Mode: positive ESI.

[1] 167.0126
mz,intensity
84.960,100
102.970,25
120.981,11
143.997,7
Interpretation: Reads as inorganic or metal-containing ion. RT = 199 s

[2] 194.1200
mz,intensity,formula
58.066,17,C3H8N+
87.044,4,C4H7O2+
89.060,26,
91.054,2,
107.049,3,C7H7O+
107.070,2,
133.086,5,
133.101,2,C10H13+
135.044,51,C8H7O2+
194.117,100,C11H16NO2+ precursor
Interpretation: Likely formula C11H15NO2 ([M+H]+, ion C11H16NO2+). RT = 201 s.
Chance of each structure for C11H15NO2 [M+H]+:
- Butyl 4-aminobenzoate, CCCCOC(=O)c1ccc(N)cc1 0.20
- pentyl pyridine-4-carboxylate, CCCCCOC(=O)c1ccncc1 0.04
- other 0.76

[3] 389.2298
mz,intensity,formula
56.050,2,
57.034,2,C3H5O+
81.070,2,C6H9+
89.060,30,
91.054,2,C7H7+
95.086,2,C7H11+
104.070,22,
107.049,3,C7H7O+
109.065,2,C7H9O+
119.086,2,C9H11+
121.101,2,C9H13+
133.086,18,
145.101,2,C11H13+
177.112,5,
211.149,7,C16H19+
327.199,2,
371.226,2,
389.231,100,C23H33O5+ precursor
Interpretation: Tentative composition C23H33O5+. This scan alone may not settle the call. RT = 207 s

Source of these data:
Source given for the study: environmental samples
Mass spectrometer: Q Exactive
Preparation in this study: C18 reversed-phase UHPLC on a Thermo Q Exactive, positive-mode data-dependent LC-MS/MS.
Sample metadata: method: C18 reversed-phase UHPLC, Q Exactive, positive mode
Study: EMP 500 Metabolomics
Accession: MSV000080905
